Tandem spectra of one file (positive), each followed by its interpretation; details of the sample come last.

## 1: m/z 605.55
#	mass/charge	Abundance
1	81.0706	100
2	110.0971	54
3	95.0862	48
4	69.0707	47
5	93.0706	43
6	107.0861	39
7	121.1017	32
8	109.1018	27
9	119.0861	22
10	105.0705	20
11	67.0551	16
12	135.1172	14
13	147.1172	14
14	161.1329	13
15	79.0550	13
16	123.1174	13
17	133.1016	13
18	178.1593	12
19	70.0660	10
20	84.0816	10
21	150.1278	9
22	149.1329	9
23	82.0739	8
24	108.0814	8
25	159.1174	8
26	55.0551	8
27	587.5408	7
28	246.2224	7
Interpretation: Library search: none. Formula: undetermined. Low-mass fragments fit 161.1329 C12H17+, 159.1174 C12H15+, 150.1278 C10H16N+, 149.1329 C11H17+, 147.1172 C11H15+, 133.1016 C10H13+, 123.1174 C9H15+, 109.1018 C8H13+. Retention 10.6 min.

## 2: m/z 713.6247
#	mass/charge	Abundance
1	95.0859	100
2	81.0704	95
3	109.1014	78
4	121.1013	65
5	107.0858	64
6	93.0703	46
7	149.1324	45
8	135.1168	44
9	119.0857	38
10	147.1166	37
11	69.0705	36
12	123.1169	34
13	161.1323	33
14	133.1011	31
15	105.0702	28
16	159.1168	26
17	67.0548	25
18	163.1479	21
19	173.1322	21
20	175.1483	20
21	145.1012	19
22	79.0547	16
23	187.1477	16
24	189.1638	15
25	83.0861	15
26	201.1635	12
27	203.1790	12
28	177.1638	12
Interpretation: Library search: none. Formula: undetermined. Low-mass fragments fit 173.1322 C13H17+, 163.1479 C12H19+, 161.1323 C12H17+, 159.1168 C12H15+, 149.1324 C11H17+, 147.1166 C11H15+, 145.1012 C11H13+, 133.1011 C10H13+, 123.1169 C9H15+, 119.0857 C9H11+, 109.1014 C8H13+, 107.0858 C8H11+, 105.0702 C8H9+, 95.0859 C7H11+, 93.0703 C7H9+, 83.0861 C6H11+, 81.0704 C6H9+, 79.0547 C6H7+. Retention 10.6 min.

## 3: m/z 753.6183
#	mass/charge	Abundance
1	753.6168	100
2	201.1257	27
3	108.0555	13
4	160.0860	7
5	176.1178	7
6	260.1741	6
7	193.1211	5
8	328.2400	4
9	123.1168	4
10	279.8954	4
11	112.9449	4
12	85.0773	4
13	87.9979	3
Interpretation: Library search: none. Formula: undetermined. Low-mass fragments fit 123.1168 C9H15+, 108.0555 C5H6N3+. Retention 10.6 min.

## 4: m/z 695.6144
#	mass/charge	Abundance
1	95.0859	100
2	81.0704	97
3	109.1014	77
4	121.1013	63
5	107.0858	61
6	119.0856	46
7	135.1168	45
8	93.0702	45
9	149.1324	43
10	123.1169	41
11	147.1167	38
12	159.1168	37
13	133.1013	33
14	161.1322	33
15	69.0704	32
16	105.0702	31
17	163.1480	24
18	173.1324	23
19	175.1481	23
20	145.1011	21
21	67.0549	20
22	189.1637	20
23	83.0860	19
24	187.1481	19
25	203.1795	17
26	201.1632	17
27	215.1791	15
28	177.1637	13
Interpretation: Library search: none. Formula: undetermined. Low-mass fragments fit 173.1324 C13H17+, 163.1480 C12H19+, 161.1322 C12H17+, 159.1168 C12H15+, 149.1324 C11H17+, 147.1167 C11H15+, 145.1011 C11H13+, 133.1013 C10H13+, 123.1169 C9H15+, 119.0856 C9H11+, 109.1014 C8H13+, 107.0858 C8H11+, 105.0702 C8H9+, 95.0859 C7H11+, 93.0702 C7H9+, 83.0860 C6H11+, 81.0704 C6H9+. Retention 10.6 min.

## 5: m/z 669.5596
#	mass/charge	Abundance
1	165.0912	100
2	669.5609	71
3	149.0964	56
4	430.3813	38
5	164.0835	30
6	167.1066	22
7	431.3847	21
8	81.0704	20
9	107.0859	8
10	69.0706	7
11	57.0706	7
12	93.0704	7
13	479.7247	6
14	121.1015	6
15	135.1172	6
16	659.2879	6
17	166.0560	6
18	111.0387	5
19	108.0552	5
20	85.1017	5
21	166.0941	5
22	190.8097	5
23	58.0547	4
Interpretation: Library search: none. Formula: undetermined. Low-mass fragments fit 165.0912 C10H13O2+, 149.0964 C10H13O+, 107.0859 C8H11+, 93.0704 C7H9+, 85.1017 C6H13+, 81.0704 C6H9+. Retention 10.6 min.

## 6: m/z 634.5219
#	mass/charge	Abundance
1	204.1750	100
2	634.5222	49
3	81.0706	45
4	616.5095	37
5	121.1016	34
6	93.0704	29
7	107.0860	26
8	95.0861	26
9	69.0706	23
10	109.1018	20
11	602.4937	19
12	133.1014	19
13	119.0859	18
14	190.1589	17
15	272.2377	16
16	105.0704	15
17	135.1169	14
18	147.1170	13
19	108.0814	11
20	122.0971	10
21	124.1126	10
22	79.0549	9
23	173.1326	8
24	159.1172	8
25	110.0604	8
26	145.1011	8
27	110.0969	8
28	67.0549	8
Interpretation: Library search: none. Formula: undetermined. Low-mass fragments fit 173.1326 C13H17+, 159.1172 C12H15+, 147.1170 C11H15+, 145.1011 C11H13+, 133.1014 C10H13+, 124.1126 C8H14N+, 119.0859 C9H11+, 110.0969 C7H12N+, 110.0604 C6H8NO+, 109.1018 C8H13+, 107.0860 C8H11+, 105.0704 C8H9+, 93.0704 C7H9+. Retention 10.6 min.

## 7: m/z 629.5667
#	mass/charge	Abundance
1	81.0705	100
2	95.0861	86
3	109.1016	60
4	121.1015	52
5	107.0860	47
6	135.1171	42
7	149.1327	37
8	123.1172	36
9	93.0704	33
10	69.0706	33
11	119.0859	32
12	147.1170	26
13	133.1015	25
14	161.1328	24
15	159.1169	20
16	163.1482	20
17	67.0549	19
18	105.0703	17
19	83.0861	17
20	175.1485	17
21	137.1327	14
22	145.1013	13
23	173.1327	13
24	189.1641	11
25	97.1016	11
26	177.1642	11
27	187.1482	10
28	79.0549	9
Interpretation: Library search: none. Formula: undetermined. Low-mass fragments fit 173.1327 C13H17+, 163.1482 C12H19+, 161.1328 C12H17+, 159.1169 C12H15+, 149.1327 C11H17+, 147.1170 C11H15+, 145.1013 C11H13+, 137.1327 C10H17+, 133.1015 C10H13+, 123.1172 C9H15+, 119.0859 C9H11+, 109.1016 C8H13+, 107.0860 C8H11+, 105.0703 C8H9+, 97.1016 C7H13+, 95.0861 C7H11+, 93.0704 C7H9+. Retention 10.5 min.

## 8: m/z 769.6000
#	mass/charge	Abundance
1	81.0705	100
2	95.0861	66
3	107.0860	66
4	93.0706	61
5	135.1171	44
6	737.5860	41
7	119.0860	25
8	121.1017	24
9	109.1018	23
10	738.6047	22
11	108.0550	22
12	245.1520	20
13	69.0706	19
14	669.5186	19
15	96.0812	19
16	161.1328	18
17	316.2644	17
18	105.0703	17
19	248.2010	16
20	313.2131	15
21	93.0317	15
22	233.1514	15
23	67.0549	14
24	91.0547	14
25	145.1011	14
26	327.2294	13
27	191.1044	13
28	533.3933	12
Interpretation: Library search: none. Formula: undetermined. Low-mass fragments fit 161.1328 C12H17+, 145.1011 C11H13+, 119.0860 C9H11+, 107.0860 C8H11+, 105.0703 C8H9+, 96.0812 C6H10N+, 95.0861 C7H11+, 91.0547 C7H7+. Retention 10.6 min.

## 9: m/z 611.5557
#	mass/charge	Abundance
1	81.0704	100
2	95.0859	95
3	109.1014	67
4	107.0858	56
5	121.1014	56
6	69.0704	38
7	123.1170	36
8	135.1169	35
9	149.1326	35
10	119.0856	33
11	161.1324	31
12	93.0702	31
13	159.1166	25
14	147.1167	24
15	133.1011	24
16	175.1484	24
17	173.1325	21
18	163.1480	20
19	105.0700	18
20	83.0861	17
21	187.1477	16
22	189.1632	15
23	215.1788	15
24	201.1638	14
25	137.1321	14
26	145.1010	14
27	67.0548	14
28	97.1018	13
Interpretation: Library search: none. Formula: undetermined. Low-mass fragments fit 173.1325 C13H17+, 163.1480 C12H19+, 161.1324 C12H17+, 159.1166 C12H15+, 149.1326 C11H17+, 147.1167 C11H15+, 145.1010 C11H13+, 133.1011 C10H13+, 123.1170 C9H15+, 119.0856 C9H11+, 109.1014 C8H13+, 107.0858 C8H11+, 105.0700 C8H9+, 95.0859 C7H11+, 93.0702 C7H9+, 81.0704 C6H9+. Retention 10.6 min.

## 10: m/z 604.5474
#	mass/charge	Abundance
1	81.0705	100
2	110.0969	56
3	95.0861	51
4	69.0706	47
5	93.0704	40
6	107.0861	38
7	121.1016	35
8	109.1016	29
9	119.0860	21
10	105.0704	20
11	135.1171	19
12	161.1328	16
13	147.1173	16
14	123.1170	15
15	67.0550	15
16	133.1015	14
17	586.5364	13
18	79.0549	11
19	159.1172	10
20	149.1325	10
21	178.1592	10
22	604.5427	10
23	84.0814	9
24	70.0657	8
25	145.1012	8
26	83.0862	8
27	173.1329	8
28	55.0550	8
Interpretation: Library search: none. Formula: undetermined. Low-mass fragments fit 173.1329 C13H17+, 161.1328 C12H17+, 159.1172 C12H15+, 149.1325 C11H17+, 147.1173 C11H15+, 145.1012 C11H13+, 133.1015 C10H13+, 123.1170 C9H15+, 119.0860 C9H11+, 110.0969 C7H12N+, 109.1016 C8H13+, 107.0861 C8H11+, 105.0704 C8H9+. Retention 10.6 min.

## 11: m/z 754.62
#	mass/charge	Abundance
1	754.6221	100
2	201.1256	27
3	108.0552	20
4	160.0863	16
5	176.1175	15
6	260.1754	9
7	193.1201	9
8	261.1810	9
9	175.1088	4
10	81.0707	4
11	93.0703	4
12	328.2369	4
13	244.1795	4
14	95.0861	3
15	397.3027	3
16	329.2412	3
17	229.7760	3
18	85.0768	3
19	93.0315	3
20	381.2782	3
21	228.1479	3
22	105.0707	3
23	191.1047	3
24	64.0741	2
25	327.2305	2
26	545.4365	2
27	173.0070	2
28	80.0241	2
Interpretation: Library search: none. Formula: undetermined. Low-mass fragments fit 93.0703 C7H9+, 80.0241 C3H2N3+. Retention 10.6 min.

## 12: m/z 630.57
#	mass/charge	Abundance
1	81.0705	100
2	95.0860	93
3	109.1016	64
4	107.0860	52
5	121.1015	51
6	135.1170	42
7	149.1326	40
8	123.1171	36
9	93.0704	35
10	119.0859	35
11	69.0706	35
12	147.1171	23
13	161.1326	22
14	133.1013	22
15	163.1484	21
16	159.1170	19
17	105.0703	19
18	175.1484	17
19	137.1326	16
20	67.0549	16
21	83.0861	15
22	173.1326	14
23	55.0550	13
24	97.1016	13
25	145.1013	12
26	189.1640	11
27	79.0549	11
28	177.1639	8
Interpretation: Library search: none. Formula: undetermined. Low-mass fragments fit 173.1326 C13H17+, 163.1484 C12H19+, 161.1326 C12H17+, 159.1170 C12H15+, 149.1326 C11H17+, 147.1171 C11H15+, 145.1013 C11H13+, 137.1326 C10H17+, 133.1013 C10H13+, 123.1171 C9H15+, 119.0859 C9H11+, 109.1016 C8H13+, 107.0860 C8H11+, 105.0703 C8H9+, 97.1016 C7H13+, 95.0860 C7H11+, 93.0704 C7H9+. Retention 10.6 min.

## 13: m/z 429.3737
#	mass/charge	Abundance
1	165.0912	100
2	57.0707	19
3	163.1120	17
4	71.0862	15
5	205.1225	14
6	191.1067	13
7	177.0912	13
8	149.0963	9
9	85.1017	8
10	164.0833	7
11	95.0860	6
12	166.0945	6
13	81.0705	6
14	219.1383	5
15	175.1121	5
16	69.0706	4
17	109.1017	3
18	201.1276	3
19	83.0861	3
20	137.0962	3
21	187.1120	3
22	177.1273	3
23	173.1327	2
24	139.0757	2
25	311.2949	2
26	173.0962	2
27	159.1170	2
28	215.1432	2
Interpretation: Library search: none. Formula: undetermined. Low-mass fragments fit 165.0912 C10H13O2+, 163.1120 C11H15O+, 149.0963 C10H13O+, 95.0860 C7H11+. Retention 10.6 min.

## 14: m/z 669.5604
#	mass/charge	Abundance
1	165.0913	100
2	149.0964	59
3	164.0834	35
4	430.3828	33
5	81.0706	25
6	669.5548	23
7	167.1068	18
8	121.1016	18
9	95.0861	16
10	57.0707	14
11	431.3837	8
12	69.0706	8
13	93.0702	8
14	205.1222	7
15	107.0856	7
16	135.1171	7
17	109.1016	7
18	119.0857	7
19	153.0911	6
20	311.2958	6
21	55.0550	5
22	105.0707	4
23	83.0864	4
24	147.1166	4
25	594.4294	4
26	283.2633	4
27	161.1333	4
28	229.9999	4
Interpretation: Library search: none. Formula: undetermined. Low-mass fragments fit 167.1068 C10H15O2+, 165.0913 C10H13O2+, 153.0911 C9H13O2+, 149.0964 C10H13O+, 119.0857 C9H11+, 109.1016 C8H13+, 107.0856 C8H11+, 93.0702 C7H9+. Retention 10.5 min.

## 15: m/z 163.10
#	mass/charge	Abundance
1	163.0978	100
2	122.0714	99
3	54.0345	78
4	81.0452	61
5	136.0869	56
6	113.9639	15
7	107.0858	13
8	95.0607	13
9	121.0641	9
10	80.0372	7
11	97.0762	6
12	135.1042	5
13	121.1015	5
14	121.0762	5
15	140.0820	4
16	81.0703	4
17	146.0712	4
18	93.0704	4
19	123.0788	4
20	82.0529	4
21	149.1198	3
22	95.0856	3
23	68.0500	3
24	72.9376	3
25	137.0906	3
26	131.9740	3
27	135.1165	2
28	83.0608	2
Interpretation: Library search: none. Formula: undetermined. Low-mass fragments fit 107.0858 C8H11+, 95.0607 C5H7N2+, 81.0452 C4H5N2+. Retention 10.6 min.

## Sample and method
Sample origin: Euphorbiaceae
Acquired on: Q-Exactive Plus
Preparation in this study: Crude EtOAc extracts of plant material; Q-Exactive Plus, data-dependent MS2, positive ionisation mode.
Extract: ethyl acetate
Setting: New Caledonia
Material: plant crude extract
Method: Q-Exactive Plus, ddMS2, positive mode
Dataset: New Caledonian Euphorbiaceae part1
Tags: euphorbiaceae, new-caledonia
